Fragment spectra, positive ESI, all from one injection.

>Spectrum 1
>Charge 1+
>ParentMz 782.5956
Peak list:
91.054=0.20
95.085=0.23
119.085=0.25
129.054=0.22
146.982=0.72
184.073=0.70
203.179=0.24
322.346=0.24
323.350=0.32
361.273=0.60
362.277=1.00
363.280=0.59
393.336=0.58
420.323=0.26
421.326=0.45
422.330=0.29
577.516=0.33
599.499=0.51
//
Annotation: Low-mass fragments fit 129.054 C6H9O3+, 119.085 C9H11+, 95.085 C7H11+, 91.054 C7H7+. Retention 61.1 min.

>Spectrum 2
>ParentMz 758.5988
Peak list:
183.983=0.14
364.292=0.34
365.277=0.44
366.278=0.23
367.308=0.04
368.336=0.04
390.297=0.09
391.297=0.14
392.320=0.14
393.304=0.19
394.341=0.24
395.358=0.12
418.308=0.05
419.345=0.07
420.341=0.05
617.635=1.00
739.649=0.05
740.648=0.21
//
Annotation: Ion formula probably C43H85NO7P+. A better scan would help confirm this. Retention 61.1 min.

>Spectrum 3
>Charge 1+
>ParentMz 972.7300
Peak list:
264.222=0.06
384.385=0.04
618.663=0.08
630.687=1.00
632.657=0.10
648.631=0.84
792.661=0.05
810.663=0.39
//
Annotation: Likely the lipid Hex2Cer 42:2;O2 (C54H101NO13, [M+H]+). (p = 0.80). Retention 61.7 min.
Peak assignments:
  630.687 = C44H88N+
  648.631 = C42H82NO3+

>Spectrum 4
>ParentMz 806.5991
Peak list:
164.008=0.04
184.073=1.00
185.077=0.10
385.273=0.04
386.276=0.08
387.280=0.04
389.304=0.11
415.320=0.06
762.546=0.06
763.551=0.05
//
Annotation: Ion formula probably C47H85NO7P+. A better scan would help confirm this. (p = 0.75). Retention 60.6 min.
Peak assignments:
  184.073 = C5H15NO4P+
  389.304 = C25H41O3+
  415.320 = C27H43O3+

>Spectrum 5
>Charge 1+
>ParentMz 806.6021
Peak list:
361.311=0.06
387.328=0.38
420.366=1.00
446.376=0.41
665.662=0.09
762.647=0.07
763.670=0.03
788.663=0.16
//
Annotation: Ion formula probably C47H85NO7P+. A better scan would help confirm this. Retention 61.6 min.

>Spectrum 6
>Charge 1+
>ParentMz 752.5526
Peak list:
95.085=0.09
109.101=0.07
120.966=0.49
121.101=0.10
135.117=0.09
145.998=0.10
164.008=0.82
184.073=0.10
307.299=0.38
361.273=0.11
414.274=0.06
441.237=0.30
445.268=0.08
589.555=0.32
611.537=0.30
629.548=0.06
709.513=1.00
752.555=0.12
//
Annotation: Ion formula probably C41H80NNaO7P+. Another ion of the same compound would help confirm this. (p = 0.79). Retention 60.9 min.
Peak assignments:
  95.085 = C7H11+
  109.101 = C8H13+
  121.101 = C9H13+
  135.117 = C10H15+
  145.998 = C2H6NNaO3P+
  164.008 = C2H8NNaO4P+
  307.299 = C21H39O+
  361.273 = C23H37O3+
  441.237 = C21H39NaO6P+
  611.537 = C39H72NaO3+
  629.548 = C39H74NaO4+
  709.513 = C39H75NaO7P+
  752.555 = C41H80NNaO7P+ (precursor)

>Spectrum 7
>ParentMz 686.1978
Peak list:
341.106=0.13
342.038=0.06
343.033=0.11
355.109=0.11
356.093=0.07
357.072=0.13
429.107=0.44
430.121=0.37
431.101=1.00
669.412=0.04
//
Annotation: Reads as siloxane background ion. A better scan would help confirm this. (p = 0.93). Retention 61.3 min.

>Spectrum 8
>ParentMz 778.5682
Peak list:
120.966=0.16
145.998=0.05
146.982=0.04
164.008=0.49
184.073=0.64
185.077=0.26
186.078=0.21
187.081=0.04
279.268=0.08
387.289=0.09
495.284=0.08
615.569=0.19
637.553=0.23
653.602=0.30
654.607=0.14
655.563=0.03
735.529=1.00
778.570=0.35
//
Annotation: Ion formula probably C43H82NNaO7P+. Class: Glycerophospholipids. (p = 0.70). Retention 61.2 min.
Peak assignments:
  145.998 = C2H6NNaO3P+
  164.008 = C2H8NNaO4P+
  279.268 = C19H35O+
  387.289 = C25H39O3+
  495.284 = C25H45NaO6P+
  735.529 = C41H77NaO7P+
  778.570 = C43H82NNaO7P+ (precursor)

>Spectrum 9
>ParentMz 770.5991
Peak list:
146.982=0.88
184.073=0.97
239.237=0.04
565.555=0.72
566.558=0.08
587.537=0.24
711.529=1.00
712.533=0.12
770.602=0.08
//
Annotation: Ion formula probably C42H86NNaO7P+. (p = 0.81). Retention 60.8 min.
Peak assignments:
  146.982 = C2H5NaO4P+
  565.555 = C37H73O3+
  711.529 = C39H77NaO7P+
  770.602 = C42H86NNaO7P+ (precursor)

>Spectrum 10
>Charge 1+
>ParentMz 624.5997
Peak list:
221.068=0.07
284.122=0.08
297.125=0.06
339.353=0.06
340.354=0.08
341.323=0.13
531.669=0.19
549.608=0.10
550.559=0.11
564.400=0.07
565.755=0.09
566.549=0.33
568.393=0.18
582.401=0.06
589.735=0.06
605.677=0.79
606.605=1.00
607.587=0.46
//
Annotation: Reads as inorganic or metal-containing ion. (p = 0.65). Retention 61.7 min.

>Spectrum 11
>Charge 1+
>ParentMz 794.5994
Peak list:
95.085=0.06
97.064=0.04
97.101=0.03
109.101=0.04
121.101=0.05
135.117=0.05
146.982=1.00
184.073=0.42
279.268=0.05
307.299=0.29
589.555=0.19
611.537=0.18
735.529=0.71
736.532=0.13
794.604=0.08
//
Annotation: A weak lead: PC O-36:2, C44H86NO7P, [M+Na]+. (p = 0.66). Retention 60.6 min.
Peak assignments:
  95.085 = C7H11+
  109.101 = C8H13+
  121.101 = C9H13+
  135.117 = C10H15+
  146.982 = C2H5NaO4P+
  279.268 = C19H35O+
  307.299 = C21H39O+
  735.529 = C41H77NaO7P+
  794.604 = C44H86NNaO7P+ (precursor)

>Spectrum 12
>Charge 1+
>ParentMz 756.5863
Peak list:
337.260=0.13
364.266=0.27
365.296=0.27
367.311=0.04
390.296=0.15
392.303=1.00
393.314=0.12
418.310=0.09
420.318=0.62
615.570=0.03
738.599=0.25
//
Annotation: Ion formula probably C43H83NO7P+. (p = 0.78). Retention 61.7 min.
Peak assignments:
  337.260 = C20H35NO3+•

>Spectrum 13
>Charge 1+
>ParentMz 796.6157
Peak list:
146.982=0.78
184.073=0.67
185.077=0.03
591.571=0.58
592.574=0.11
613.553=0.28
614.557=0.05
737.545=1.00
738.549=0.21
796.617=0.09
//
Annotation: Ion formula probably C44H88NNaO7P+. (p = 0.80). Retention 60.9 min.
Peak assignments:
  146.982 = C2H5NaO4P+
  737.545 = C41H79NaO7P+
  796.617 = C44H88NNaO7P+ (precursor)

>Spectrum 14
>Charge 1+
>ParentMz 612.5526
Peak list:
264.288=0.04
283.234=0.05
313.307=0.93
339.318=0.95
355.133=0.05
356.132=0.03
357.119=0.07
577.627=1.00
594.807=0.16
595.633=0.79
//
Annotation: Ion formula probably C37H74NO5+. A better scan would help confirm this. Much of the strong signal is not assigned to this ion. Retention 61.2 min.

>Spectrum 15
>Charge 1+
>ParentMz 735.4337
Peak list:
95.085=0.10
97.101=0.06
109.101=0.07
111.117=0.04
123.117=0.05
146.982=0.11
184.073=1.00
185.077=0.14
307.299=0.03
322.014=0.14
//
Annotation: Low-mass fragments fit 123.117 C9H15+, 109.101 C8H13+, 97.101 C7H13+, 95.085 C7H11+. Retention 61.2 min.

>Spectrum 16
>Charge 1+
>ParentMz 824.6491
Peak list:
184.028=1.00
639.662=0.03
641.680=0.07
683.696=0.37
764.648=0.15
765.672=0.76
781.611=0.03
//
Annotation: Ion formula probably C48H91NO7P+. A better scan would help confirm this. Retention 61.2 min.

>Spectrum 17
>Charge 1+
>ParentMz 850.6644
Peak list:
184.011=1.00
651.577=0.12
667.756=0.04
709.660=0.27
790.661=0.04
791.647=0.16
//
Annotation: Ion formula probably C50H93NO7P+. A better scan would help confirm this. Retention 61.5 min.

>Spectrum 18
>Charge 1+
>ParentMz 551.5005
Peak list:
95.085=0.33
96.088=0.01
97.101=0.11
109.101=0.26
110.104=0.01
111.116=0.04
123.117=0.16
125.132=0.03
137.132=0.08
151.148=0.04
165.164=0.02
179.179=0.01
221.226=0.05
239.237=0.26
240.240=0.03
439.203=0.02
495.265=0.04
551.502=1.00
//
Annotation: Ion formula C35H67O4+; adduct and structure open. Class: Glycerolipids. (p = 1.00). Retention 61.0 min.
Peak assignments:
  95.085 = C7H11+
  97.101 = C7H13+
  109.101 = C8H13+
  111.116 = C8H15+
  123.117 = C9H15+
  125.132 = C9H17+
  137.132 = C10H17+
  151.148 = C11H19+
  165.164 = C12H21+
  221.226 = C16H29+
  239.237 = C16H31O+
  551.502 = C35H67O4+ (precursor)

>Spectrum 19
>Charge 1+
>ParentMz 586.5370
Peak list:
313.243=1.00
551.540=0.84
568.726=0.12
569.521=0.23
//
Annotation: Ion formula C35H72NO5+; adduct and structure open. A better scan would help confirm this. Retention 61.0 min.

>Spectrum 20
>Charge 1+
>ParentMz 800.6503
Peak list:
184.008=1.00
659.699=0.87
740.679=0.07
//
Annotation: Ion formula probably C46H91NO7P+. A better scan would help confirm this. Retention 61.5 min.

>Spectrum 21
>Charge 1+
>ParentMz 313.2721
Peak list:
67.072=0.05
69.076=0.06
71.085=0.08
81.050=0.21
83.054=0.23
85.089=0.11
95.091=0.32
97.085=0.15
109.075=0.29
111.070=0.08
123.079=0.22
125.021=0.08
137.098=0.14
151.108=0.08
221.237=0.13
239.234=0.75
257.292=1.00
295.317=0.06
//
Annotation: Ion formula probably C19H37O3+. A better scan would help confirm this. Much of the strong signal is not assigned to this ion. Retention 61.1 min.

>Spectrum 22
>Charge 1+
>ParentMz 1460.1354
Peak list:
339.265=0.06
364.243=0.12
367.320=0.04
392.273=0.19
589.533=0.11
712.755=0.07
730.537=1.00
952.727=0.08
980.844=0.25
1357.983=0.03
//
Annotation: Ion formula probably C82H161N2O14P2+. Another ion of the same compound would help confirm this. Much of the strong signal is not assigned to this ion. Retention 60.5 min.

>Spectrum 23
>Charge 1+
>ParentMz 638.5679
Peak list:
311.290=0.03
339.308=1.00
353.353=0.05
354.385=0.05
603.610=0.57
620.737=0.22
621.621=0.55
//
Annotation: Ion formula probably C39H76NO5+. A better scan would help confirm this. Much of the strong signal is not assigned to this ion. Retention 61.6 min.

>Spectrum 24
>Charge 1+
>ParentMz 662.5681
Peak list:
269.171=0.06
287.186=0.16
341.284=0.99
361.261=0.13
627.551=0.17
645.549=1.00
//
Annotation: Ion formula C41H76NO5+; adduct and structure open. Class: Glycerolipids. A better scan would help confirm this. (p = 0.98). Retention 61.8 min.
Peak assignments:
  287.186 = C15H27O5+
  341.284 = C24H37O+
  361.261 = C22H35NO3+•

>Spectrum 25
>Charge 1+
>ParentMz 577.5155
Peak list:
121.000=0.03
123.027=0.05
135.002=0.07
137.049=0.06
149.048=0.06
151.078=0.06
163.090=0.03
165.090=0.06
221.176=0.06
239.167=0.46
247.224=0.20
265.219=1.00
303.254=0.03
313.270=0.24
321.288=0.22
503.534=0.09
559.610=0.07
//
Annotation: Ion formula probably C37H69O4+. A better scan would help confirm this. Much of the strong signal is not assigned to this ion. Retention 61.2 min.

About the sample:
Source: Homo sapiens
Instrument: LTQ Orbitrap Velos
Time: 0 hours
Material: Calu-3 2B4 cells
Method: lipidomics, positive mode
Treatment: icMERS-CoV infection
Data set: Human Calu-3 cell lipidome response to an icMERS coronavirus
